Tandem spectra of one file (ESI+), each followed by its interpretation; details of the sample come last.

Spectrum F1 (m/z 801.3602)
VS (above 70% of base peak) | 138.0542 [C7H8NO2+] / 204.0880
S (30-70%) | 126.0543 [C6H8NO2+] / 168.0671
M (10-30%) | 144.0652 [C6H10NO3+] / 186.0767 [C8H12NO4+] / 233.1507 [C10H21N2O4+] / 366.1442 [C20H20N3O4+] / 407.1659 / 569.2225
-> Likely formula C32H56N4O19 ([M+H]+, ion C32H57N4O19+). Likely class: Organooxygen compounds. Elutes at 2.4 min.

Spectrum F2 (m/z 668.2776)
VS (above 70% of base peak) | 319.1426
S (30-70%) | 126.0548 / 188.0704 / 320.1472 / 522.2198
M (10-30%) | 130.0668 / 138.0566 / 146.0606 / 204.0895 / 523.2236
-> Losses from the precursor: C6H10O4 to 522.2198. Elutes at 2.7 min.

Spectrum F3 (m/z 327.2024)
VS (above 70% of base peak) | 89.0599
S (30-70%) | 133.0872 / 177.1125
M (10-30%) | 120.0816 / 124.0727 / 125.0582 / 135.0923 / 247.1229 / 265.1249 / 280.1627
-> By mass alone: 135.0923 C8H11N2+, 120.0816 C8H10N+, 89.0599 C4H9O2+. Possible markers: 120.0816 (phenylalanine immonium), 89.0599 (polyethylene glycol unit). Elutes at 2.7 min.

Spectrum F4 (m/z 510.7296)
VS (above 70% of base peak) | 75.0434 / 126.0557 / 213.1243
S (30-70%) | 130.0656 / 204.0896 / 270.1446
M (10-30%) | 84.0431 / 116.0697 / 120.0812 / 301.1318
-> By mass alone: 130.0656 C9H8N+, 126.0557 C6H8NO2+, 120.0812 C8H10N+, 75.0434 C3H7O2+. Possible markers: 130.0656 (indole methylene), 120.0812 (phenylalanine immonium). Elutes at 2.7 min.

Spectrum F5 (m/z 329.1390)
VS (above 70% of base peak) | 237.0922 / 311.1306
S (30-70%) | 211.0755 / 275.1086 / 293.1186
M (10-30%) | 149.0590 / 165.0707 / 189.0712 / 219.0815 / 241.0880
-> Losses from the precursor: 2 H2O to 293.1186. By mass alone: 165.0707 C13H9+. Elutes at 3.0 min.

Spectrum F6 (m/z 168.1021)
VS (above 70% of base peak) | 168.1023 [C9H14NO2+ (precursor)]
S (30-70%) | 150.0911 [C9H12NO+]
M (10-30%) | 82.0650 [C5H8N+]
W (below 10%) | 84.9606 / 87.0452 / 94.0639 / 105.0338 [C7H5O+] / 122.0715 / 122.0976 / 151.0935
-> Ion formula C9H14NO2+; adduct and structure open. This scan alone may not settle the call. Elutes at 3.2 min.

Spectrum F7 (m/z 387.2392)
VS (above 70% of base peak) | 85.0280 [C4H5O2+]
S (30-70%) | 189.1155 / 353.2469 / 387.2372 [C20H35O7+ (precursor)]
M (10-30%) | 81.0692 [C6H9+] / 95.0863 [C7H11+] / 97.1022 [C7H13+] / 107.0847 [C8H11+] / 125.0970 [C8H13O+] / 189.1650 [C14H21+]
-> Best ion formula, uncertain: C20H35O7+. Elutes at 3.5 min.

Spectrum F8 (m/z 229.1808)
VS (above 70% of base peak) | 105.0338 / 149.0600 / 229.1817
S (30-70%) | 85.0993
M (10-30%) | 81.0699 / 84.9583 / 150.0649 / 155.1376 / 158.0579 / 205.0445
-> By mass alone: 81.0699 C6H9+. Elutes at 4.2 min.

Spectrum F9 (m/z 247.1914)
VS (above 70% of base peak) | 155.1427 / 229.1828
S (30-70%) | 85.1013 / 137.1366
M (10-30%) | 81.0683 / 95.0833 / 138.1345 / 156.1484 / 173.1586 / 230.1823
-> Tentatively the lipid MG 10:0 (C13H26O4, [M+H]+). Elutes at 4.3 min.

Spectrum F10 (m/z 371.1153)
VS (above 70% of base peak) | 105.0330 [C7H5O+] / 163.0763 [C10H11O2+]
M (10-30%) | 77.0379 [C6H5+] / 106.0349
W (below 10%) | 123.1164 / 182.9794 / 194.1187 / 331.2975
-> Best ion formula, uncertain: C20H19O7+. This scan alone may not settle the call. Elutes at 5.5 min.

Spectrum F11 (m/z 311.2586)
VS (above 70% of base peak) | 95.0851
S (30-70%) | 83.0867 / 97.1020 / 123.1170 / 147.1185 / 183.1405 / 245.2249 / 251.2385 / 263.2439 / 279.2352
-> Ion formula C19H35O3+; adduct and structure open. Elutes at 6.8 min.

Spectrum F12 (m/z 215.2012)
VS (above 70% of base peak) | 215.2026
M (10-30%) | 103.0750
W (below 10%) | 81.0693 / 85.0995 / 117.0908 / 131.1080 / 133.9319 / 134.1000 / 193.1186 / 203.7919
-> Ranked ion formulas (unconfirmed): C13H27O2+ (score 0.09, explains 23%). Elutes at 6.9 min.

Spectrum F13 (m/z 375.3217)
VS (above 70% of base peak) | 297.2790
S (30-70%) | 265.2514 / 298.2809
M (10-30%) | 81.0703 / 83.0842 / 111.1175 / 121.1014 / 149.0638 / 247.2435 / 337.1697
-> By mass alone: 121.1014 C9H13+, 111.1175 C8H15+, 81.0703 C6H9+. Elutes at 6.9 min.

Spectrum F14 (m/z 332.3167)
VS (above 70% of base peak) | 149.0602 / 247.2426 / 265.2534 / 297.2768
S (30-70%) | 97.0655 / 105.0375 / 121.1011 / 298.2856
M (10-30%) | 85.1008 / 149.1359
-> Likely formula C19H38O3 ([M+NH4]+, ion C19H42NO3+). Elutes at 7.0 min.

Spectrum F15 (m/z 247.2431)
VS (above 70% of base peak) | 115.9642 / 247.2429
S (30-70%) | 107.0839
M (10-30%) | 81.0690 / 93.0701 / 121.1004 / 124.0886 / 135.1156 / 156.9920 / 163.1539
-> Best ion formula, uncertain: C18H31+. Much of the strong signal is not assigned to this ion. Elutes at 7.0 min.

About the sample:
Species: Homo sapiens
MS platform: maXis
Study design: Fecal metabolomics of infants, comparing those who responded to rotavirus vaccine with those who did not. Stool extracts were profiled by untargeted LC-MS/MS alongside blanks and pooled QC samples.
Extract: 90% ethanol
Treatment: antibiotic use: <1 week
Cesarean delivery: No
Clinical group: rotavirus vaccine responder
Material: stool
Project: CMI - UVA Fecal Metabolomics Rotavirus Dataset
